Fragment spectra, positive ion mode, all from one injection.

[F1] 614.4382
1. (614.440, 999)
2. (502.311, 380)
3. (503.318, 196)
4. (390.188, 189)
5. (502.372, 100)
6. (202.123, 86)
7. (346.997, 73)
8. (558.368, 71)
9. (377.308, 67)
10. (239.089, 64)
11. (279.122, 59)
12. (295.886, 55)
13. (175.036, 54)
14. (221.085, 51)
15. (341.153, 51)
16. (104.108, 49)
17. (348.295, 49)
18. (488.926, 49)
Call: Low-mass fragments fit 104.108 C5H14NO+. Formula: undetermined. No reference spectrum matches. RT = 625 s

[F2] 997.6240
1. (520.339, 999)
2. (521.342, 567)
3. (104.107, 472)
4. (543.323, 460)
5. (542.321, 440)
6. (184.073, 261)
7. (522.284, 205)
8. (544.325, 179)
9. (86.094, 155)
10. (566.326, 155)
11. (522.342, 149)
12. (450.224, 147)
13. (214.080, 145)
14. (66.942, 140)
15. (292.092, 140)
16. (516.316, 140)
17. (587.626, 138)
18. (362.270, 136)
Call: Low-mass fragments fit 104.107 C5H14NO+. Formula: undetermined. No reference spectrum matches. RT = 388 s

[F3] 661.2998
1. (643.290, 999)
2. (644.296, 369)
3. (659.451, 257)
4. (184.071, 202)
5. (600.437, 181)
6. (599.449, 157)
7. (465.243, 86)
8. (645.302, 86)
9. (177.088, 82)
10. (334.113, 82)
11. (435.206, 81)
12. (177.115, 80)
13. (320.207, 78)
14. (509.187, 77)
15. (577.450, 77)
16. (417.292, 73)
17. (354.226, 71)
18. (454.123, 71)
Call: Mass differences fit H2O to 643.290. Formula candidates: C37H42N4NaO6+ 0.12. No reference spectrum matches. RT = 581 s

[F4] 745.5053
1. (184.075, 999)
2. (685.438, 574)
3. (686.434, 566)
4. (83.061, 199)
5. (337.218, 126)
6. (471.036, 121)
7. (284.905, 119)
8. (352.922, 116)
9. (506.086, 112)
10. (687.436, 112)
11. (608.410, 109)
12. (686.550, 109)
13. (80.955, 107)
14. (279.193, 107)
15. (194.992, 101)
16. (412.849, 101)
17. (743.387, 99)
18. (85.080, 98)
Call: Mass differences fit C3H9N to 686.434. Low-mass fragments fit 83.061 C4H7N2+. Formula: undetermined. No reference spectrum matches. RT = 759 s

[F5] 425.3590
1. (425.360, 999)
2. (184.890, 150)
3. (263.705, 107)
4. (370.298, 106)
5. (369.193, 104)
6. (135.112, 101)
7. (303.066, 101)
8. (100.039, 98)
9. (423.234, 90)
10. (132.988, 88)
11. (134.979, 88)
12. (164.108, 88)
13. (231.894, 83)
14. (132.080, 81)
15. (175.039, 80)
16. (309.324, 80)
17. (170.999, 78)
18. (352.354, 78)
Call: Low-mass fragments fit 164.108 C10H14NO+, 135.112 C5H15N2O2+, 100.039 C4H6NO2+. Formula: undetermined. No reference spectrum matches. RT = 605 s

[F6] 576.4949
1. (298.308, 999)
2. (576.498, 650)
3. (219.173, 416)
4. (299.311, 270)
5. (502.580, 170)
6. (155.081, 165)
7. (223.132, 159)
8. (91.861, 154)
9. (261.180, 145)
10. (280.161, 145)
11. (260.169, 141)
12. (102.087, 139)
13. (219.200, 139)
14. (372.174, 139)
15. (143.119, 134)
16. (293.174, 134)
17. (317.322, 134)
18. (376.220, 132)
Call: Low-mass fragments fit 143.119 C7H15N2O+. Formula: undetermined. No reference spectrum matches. RT = 517 s

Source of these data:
Organism or sample type: Homo sapiens
Instrument: maXis
Preparation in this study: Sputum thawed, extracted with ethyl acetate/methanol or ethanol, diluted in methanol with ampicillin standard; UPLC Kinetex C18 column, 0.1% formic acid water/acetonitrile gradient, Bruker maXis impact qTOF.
This injection: method: C18 reversed-phase, positive ESI, maXis qTOF; material: sputum
Dataset: Cross Sectional CF Sputum Samples
Accession: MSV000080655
